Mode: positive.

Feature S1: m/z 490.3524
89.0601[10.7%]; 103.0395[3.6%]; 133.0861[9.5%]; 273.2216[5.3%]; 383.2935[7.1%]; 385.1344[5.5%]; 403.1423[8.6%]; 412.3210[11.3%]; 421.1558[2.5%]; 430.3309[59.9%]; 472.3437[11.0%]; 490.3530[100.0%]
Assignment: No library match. Formula: undetermined. Small ions: 103.0395 C4H7O3+, 89.0601 C4H9O2+. Often a marker: 89.0601 (polyethylene glycol unit); isomers are possible. Retention time: 320 s.

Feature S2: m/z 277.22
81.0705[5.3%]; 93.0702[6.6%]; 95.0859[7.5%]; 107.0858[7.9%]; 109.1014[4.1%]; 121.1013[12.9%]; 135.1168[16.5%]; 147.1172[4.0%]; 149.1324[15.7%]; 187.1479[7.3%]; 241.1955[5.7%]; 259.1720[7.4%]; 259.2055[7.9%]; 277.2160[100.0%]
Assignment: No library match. Formula: undetermined. Retention time: 310 s.

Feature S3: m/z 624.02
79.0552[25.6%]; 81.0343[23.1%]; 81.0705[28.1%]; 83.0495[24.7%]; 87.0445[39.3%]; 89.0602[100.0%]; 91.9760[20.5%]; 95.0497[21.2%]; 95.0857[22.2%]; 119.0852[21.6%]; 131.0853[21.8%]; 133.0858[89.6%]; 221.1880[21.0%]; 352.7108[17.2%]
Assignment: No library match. Formula: undetermined. Small ions: 131.0853 C10H11+, 119.0852 C9H11+, 95.0857 C7H11+, 95.0497 C6H7O+, 89.0602 C4H9O2+, 87.0445 C4H7O2+, 83.0495 C5H7O+, 81.0705 C6H9+, 81.0343 C5H5O+. Often a marker: 89.0602 (polyethylene glycol unit); isomers are possible. Retention time: 338 s.

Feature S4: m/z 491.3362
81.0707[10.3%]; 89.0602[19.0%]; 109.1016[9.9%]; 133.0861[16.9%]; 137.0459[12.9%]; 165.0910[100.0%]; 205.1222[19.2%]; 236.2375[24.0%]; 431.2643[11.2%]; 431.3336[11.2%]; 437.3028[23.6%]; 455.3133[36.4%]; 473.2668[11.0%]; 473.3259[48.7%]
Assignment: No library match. Formula: undetermined. Small ions: 109.1016 C8H13+, 89.0602 C4H9O2+, 81.0707 C6H9+. Often a marker: 89.0602 (polyethylene glycol unit); isomers are possible. Retention time: 327 s.

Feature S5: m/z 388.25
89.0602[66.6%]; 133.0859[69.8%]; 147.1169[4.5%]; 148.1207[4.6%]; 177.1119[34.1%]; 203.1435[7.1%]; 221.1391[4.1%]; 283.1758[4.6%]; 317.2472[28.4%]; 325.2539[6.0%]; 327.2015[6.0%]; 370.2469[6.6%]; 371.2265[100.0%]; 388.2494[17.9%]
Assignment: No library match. Formula: undetermined. Small ions: 89.0602 C4H9O2+. Often a marker: 89.0602 (polyethylene glycol unit); isomers are possible. Retention time: 316 s.

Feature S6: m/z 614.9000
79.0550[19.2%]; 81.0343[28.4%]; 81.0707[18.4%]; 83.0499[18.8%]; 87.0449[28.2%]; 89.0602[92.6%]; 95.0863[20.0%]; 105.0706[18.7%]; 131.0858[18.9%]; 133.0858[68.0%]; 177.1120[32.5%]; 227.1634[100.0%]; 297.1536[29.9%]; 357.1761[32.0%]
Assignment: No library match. Formula: undetermined. Small ions: 131.0858 C10H11+, 105.0706 C8H9+, 95.0863 C7H11+, 89.0602 C4H9O2+, 87.0449 C4H7O2+, 83.0499 C5H7O+, 81.0707 C6H9+, 81.0343 C5H5O+, 79.0550 C6H7+. Often a marker: 89.0602 (polyethylene glycol unit); isomers are possible. Retention time: 306 s.

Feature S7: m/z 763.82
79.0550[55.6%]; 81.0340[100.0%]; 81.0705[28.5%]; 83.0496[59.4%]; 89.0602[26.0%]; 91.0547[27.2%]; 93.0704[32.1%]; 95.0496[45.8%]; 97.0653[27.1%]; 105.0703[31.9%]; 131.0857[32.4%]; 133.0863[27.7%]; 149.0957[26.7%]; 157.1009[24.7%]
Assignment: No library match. Formula: undetermined. Small ions: 157.1009 C12H13+, 131.0857 C10H11+, 105.0703 C8H9+, 97.0653 C6H9O+, 95.0496 C6H7O+, 93.0704 C7H9+, 91.0547 C7H7+, 89.0602 C4H9O2+, 83.0496 C5H7O+, 81.0705 C6H9+, 81.0340 C5H5O+, 79.0550 C6H7+. Often a marker: 91.0547 (benzyl or tropylium), 89.0602 (polyethylene glycol unit); isomers are possible. Retention time: 307 s.

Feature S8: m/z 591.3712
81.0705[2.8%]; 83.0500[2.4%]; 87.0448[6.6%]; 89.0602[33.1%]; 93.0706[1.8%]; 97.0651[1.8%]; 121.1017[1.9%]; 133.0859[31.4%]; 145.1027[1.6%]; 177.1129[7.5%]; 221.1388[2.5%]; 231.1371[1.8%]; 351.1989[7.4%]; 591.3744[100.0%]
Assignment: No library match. Formula: undetermined. Small ions: 121.1017 C9H13+, 97.0651 C6H9O+, 93.0706 C7H9+, 89.0602 C4H9O2+, 87.0448 C4H7O2+, 83.0500 C5H7O+, 81.0705 C6H9+. Often a marker: 89.0602 (polyethylene glycol unit); isomers are possible. Retention time: 318 s.

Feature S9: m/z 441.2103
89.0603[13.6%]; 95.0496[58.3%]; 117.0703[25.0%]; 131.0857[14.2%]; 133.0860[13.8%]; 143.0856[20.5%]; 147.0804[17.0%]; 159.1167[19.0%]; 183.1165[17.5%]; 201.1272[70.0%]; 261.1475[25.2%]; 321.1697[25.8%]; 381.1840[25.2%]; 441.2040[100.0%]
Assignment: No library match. Formula: undetermined. Small ions: 159.1167 C12H15+, 143.0856 C11H11+, 131.0857 C10H11+, 117.0703 C9H9+, 95.0496 C6H7O+, 89.0603 C4H9O2+. Often a marker: 89.0603 (polyethylene glycol unit); isomers are possible. Retention time: 316 s.

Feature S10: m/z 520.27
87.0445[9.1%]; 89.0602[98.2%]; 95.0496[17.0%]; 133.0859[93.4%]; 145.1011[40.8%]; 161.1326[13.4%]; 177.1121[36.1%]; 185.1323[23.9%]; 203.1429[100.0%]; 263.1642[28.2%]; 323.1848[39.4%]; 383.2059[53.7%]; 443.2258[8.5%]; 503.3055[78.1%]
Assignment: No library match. Formula: undetermined. Small ions: 161.1326 C12H17+, 145.1011 C11H13+, 95.0496 C6H7O+, 89.0602 C4H9O2+, 87.0445 C4H7O2+. Often a marker: 89.0602 (polyethylene glycol unit); isomers are possible. Retention time: 332 s.

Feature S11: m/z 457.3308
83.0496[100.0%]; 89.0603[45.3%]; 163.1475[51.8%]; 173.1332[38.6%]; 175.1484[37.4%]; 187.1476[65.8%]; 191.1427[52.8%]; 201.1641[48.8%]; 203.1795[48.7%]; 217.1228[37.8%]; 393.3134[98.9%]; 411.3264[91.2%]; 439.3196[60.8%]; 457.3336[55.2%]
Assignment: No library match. Formula: undetermined. Small ions: 173.1332 C13H17+, 163.1475 C12H19+, 89.0603 C4H9O2+, 83.0496 C5H7O+. Often a marker: 89.0603 (polyethylene glycol unit); isomers are possible. Retention time: 320 s.

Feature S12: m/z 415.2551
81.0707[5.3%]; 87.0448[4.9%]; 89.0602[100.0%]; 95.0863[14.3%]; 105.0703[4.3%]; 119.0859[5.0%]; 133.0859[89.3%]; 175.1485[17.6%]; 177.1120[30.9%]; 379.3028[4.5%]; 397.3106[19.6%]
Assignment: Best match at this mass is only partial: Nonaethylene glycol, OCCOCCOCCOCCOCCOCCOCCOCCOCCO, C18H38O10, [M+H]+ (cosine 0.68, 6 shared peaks). Formula: undetermined. Small ions: 119.0859 C9H11+, 95.0863 C7H11+, 89.0602 C4H9O2+, 81.0707 C6H9+. Often a marker: 89.0602 (polyethylene glycol unit); isomers are possible. Retention time: 318 s.

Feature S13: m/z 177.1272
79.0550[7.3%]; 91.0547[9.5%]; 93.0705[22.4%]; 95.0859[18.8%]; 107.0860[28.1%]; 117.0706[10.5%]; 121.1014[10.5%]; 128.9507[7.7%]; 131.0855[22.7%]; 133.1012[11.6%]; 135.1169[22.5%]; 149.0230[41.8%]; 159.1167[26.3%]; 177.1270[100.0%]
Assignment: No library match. Formula: undetermined. Small ions: 159.1167 C12H15+, 135.1169 C10H15+, 131.0855 C10H11+, 121.1014 C9H13+, 117.0706 C9H9+, 107.0860 C8H11+, 95.0859 C7H11+, 93.0705 C7H9+, 91.0547 C7H7+, 79.0550 C6H7+. Often a marker: 91.0547 (benzyl or tropylium); isomers are possible. Retention time: 321 s.

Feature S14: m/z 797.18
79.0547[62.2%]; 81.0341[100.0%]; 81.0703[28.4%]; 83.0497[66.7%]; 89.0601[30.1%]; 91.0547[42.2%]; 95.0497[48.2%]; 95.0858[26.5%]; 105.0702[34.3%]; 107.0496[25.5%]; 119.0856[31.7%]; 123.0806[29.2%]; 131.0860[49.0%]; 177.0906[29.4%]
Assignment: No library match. Formula: undetermined. Small ions: 131.0860 C10H11+, 123.0806 C8H11O+, 119.0856 C9H11+, 107.0496 C7H7O+, 105.0702 C8H9+, 95.0858 C7H11+, 95.0497 C6H7O+, 91.0547 C7H7+, 89.0601 C4H9O2+, 83.0497 C5H7O+, 81.0703 C6H9+, 81.0341 C5H5O+, 79.0547 C6H7+. Often a marker: 91.0547 (benzyl or tropylium), 89.0601 (polyethylene glycol unit); isomers are possible. Retention time: 307 s.

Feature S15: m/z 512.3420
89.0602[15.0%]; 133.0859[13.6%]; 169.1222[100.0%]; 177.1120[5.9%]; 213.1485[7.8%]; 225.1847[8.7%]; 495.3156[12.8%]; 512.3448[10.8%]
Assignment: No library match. Formula: undetermined. Small ions: 89.0602 C4H9O2+. Often a marker: 89.0602 (polyethylene glycol unit); isomers are possible. Retention time: 317 s.

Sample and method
Species: Homo sapiens
MS platform: Q Exactive
This injection: method: Q Exactive; material: feces
Dataset: AMG SeedGrant
